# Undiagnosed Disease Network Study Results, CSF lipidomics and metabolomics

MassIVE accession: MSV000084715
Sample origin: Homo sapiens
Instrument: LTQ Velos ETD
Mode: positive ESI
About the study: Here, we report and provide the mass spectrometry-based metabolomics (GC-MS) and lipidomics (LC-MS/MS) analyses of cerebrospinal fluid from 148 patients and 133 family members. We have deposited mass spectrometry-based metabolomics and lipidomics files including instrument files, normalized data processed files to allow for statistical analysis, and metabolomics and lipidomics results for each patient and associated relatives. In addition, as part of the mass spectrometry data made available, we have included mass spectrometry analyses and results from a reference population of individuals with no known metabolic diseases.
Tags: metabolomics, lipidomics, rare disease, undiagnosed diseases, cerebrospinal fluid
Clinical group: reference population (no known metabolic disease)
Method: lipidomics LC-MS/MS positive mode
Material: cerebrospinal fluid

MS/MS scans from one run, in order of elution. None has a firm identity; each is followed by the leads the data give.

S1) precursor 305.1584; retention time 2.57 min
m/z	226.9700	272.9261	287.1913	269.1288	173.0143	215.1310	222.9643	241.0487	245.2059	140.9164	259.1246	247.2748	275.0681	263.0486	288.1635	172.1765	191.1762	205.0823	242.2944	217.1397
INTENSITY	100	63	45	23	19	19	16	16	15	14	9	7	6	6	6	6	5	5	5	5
Tentative composition C12H26NaO7+. Another ion of the same compound would help confirm this.

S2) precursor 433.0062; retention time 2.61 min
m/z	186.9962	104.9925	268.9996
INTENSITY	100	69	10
Likely salt cluster ion: C10H15O10Na6+. Estimated probability 0.87.

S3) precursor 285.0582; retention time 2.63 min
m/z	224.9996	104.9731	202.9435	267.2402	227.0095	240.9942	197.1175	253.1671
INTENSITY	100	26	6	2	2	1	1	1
Formula candidates: C11H14ClN4OS+ 0.19. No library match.

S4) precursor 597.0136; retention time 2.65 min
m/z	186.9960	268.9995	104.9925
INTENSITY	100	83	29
Likely salt cluster ion: C14H21O14Na8+. Estimated probability 0.94.

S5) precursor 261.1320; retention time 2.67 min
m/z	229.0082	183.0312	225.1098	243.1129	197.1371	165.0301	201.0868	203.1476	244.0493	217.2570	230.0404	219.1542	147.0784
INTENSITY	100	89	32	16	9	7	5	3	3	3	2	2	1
Tentative composition C10H22NaO6+. Another ion of the same compound would help confirm this.

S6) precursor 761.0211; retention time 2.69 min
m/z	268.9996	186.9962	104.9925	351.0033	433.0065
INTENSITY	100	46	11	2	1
Likely salt cluster ion: C18H27O18Na10+. Estimated probability 0.85.

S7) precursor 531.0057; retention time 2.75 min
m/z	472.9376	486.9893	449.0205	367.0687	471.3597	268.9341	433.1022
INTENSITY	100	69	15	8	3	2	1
Likely inorganic or metal-containing ion. This scan alone may not settle the call. Estimated probability 0.78.

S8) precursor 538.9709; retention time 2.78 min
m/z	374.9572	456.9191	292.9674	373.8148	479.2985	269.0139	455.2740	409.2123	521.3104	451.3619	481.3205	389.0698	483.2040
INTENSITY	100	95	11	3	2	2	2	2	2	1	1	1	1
Likely inorganic or metal-containing ion. This scan alone may not settle the call. Estimated probability 0.78.

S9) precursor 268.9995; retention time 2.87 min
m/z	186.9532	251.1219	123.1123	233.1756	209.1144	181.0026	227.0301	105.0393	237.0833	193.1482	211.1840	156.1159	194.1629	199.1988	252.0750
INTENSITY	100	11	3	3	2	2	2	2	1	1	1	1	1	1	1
Likely salt cluster ion: C6H9O6Na4+. This scan alone may not settle the call. Estimated probability 0.95.

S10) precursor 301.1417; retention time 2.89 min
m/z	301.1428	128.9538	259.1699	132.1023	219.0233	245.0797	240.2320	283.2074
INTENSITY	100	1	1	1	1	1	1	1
Tentative composition C16H22NaO4+.

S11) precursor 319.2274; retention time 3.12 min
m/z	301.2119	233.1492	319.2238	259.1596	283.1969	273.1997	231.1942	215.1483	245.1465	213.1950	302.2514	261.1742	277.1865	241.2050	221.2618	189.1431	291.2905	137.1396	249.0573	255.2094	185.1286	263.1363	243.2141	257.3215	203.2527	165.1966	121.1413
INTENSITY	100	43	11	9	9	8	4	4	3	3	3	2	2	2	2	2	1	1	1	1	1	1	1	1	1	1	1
C20H31O3+; most likely C20H30O3 as [M+H]+. No structure assigned. Much of the strong signal is not assigned to this ion.

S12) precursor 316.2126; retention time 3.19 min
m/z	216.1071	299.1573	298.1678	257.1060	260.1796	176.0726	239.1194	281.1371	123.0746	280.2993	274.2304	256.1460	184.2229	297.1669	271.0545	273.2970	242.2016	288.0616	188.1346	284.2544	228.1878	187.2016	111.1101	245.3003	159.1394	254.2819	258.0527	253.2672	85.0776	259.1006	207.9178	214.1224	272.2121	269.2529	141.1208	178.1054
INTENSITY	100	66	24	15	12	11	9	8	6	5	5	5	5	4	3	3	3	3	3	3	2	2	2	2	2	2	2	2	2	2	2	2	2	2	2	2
The ion is C16H30NO5+. This scan alone may not settle the call. Much of the strong signal is not assigned to this ion.

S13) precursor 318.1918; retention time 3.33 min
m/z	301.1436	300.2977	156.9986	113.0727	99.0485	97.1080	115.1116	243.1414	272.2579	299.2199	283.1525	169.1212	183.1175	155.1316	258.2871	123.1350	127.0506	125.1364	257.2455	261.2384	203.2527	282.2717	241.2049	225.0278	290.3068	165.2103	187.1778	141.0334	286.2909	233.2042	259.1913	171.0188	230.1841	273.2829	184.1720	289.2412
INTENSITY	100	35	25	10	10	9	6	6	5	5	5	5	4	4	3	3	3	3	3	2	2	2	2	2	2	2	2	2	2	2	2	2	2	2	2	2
The ion is C15H28NO6+. This scan alone may not settle the call. Much of the strong signal is not assigned to this ion.

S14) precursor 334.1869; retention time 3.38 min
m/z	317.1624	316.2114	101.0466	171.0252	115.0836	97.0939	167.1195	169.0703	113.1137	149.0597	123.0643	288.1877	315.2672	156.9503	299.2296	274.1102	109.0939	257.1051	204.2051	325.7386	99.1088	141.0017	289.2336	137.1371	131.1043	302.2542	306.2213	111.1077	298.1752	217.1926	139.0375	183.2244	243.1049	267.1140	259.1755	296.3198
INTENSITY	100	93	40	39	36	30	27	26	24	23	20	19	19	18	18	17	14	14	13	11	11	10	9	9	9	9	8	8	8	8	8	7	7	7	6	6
The ion is C15H28NO7+. This scan alone may not settle the call.

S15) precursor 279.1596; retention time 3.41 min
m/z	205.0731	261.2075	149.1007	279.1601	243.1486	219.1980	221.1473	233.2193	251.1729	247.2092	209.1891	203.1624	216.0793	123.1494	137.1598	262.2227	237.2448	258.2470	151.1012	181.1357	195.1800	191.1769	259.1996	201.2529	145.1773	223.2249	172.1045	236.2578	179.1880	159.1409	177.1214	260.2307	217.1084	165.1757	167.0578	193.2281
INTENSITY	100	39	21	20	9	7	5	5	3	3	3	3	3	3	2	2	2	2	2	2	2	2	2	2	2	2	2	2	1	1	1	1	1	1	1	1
The ion is C16H23O4+. This scan alone may not settle the call. Much of the strong signal is not assigned to this ion.

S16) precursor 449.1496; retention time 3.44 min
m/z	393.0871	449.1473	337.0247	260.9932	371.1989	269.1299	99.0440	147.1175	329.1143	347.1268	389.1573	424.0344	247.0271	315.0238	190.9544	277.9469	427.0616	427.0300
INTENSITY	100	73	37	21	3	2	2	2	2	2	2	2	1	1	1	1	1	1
Losses from the precursor: C4H8 to 393.0871. Formula candidates: C20H25N4O6S+ 0.57. If right, neutral C20H24N4O6S, [M+H]+. Assuming C20H25N4O6S+: assigned ions: 393.0871 C16H17N4O6S+, 337.0247 C12H9N4O6S+, 260.9932 C6H5N4O6S+. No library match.
